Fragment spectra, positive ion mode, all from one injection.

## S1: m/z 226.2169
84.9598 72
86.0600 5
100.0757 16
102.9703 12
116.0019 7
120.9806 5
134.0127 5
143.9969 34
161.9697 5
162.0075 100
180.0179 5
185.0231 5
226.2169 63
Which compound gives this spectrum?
Ion formula C14H28NO+; adduct and structure open. Another ion of the same compound would help confirm this. Some main peaks are unassigned, so the spectrum may be mixed. tR 7.5 min.

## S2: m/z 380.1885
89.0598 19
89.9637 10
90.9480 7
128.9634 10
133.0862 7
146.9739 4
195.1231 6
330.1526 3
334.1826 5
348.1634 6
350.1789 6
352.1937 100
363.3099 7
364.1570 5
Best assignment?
Probably not a sample metabolite as such: iron adduct ion, FeC16H37N2O2Cl+. tR 10.9 min.

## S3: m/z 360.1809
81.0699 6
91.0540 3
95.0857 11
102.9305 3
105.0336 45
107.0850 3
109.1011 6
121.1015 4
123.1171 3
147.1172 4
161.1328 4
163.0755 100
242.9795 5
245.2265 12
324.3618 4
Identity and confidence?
[M+NH4]+ of C20H22O5; best candidate, uncertain: Di(propylene glycol) dibenzoate, CC(COCC(C)OC(=O)c1ccccc1)OC(=O)c1ccccc1. Likely class: Benzene and substituted derivatives. tR 10.5 min.
Chance of each structure for C20H22O5 [M+NH4]+: Di(propylene glycol) dibenzoate, CC(COCC(C)OC(=O)c1ccccc1)OC(=O)c1ccccc1, p=59%; 2-(2-benzoyloxypropoxy)propyl benzoate, CC(COC(=O)c1ccccc1)OCC(C)OC(=O)c1ccccc1, p=14%; 2-(1-benzoyloxypropan-2-yloxy)propyl benzoate, CC(COC(=O)c1ccccc1)OC(C)COC(=O)c1ccccc1, p=6%; 3-(3-benzoyloxypropoxy)propyl benzoate, O=C(OCCCOCCCOC(=O)c1ccccc1)c1ccccc1, p=4%; other, p=17%

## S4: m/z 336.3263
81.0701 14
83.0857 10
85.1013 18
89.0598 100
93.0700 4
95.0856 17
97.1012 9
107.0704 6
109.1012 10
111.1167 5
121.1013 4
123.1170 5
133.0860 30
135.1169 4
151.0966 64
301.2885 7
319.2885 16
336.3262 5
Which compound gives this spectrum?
By mass alone: 95.0856 C7H11+, 89.0598 C4H9O2+, 85.1013 C6H13+. tR 10.9 min.

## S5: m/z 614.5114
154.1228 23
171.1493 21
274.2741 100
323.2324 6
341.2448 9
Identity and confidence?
Candidate ion formulas, none certain: C34H68N3O6+ 0.12. tR 9.5 min.

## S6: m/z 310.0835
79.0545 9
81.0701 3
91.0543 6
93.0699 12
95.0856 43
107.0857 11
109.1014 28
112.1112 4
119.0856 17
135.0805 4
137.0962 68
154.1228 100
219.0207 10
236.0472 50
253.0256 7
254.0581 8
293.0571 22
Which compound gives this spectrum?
Tentative composition C15H17ClNO4+. tR 6.6 min.

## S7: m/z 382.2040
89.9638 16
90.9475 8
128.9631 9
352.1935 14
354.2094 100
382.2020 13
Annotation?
Candidate ion formulas, none certain: C20H32NO4S+ 0.41. Losses from the precursor: CO to 354.2094, CH2O to 352.1935. tR 11.3 min.

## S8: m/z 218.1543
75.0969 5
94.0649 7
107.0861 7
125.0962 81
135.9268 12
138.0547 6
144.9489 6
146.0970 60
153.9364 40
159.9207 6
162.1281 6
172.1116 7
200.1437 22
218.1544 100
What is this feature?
C14H20NO+; most likely C14H19NO as [M+H]+. No structure assigned. tR 9.8 min.

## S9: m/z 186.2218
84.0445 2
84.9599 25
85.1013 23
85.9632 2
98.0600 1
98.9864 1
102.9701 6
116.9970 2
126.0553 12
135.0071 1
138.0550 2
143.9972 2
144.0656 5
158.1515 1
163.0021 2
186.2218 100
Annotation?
Ion formula C12H28N+; adduct and structure open. tR 8.8 min.

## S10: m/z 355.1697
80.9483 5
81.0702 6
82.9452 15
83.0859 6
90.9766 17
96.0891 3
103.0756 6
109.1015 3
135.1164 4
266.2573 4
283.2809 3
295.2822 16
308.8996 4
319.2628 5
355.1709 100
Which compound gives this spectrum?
By mass alone: 103.0756 C5H11O2+, 83.0859 C6H11+, 81.0702 C6H9+. tR 10.8 min.

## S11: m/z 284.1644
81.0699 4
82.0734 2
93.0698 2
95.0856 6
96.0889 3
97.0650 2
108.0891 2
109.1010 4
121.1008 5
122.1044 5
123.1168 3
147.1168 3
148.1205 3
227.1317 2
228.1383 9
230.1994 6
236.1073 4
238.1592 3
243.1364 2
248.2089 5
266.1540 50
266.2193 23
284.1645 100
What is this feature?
C18H22NO2+; most likely C18H21NO2 as [M+H]+. No structure assigned. tR 10.3 min.

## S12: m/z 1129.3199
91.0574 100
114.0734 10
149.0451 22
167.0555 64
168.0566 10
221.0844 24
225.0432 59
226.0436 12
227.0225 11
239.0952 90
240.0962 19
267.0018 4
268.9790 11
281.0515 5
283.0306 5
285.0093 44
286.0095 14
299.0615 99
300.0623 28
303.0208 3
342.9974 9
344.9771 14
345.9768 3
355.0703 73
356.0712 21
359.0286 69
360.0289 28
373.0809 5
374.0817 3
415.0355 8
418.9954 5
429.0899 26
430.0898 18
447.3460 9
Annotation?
Likely siloxane background ion. tR 11.5 min.

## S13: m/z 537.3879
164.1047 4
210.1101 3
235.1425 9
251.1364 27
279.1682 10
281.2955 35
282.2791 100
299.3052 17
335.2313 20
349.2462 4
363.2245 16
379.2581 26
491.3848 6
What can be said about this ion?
Candidate ion formulas, none certain: C30H53N2O6+ 0.25. tR 10.8 min.

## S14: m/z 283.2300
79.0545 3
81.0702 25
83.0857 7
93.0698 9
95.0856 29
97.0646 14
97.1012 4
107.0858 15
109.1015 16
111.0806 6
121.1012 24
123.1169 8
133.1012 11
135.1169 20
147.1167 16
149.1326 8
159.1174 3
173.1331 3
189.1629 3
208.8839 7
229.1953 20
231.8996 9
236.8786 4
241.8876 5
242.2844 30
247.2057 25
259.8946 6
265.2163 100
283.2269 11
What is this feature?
By mass alone: 83.0857 C6H11+, 81.0702 C6H9+. tR 10.3 min.

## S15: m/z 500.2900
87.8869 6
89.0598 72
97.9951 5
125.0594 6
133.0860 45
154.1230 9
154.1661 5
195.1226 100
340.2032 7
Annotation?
By mass alone: 154.1230 C9H16NO+, 133.0860 C6H13O3+, 89.0598 C4H9O2+. tR 11.2 min.

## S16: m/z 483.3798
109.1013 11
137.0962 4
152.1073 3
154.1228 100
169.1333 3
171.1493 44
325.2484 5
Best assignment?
Candidate ion formulas, none certain: C27H51N2O5+ 0.87. By mass alone: 154.1228 C9H16NO+, 109.1013 C8H13+. tR 10.8 min.

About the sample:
Source given for the study: environmental samples
Mass spectrometer: Q Exactive
Material: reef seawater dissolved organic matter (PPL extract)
Extract: solid-phase extraction (PPL)
Setting: coral reef, Moorea
Project: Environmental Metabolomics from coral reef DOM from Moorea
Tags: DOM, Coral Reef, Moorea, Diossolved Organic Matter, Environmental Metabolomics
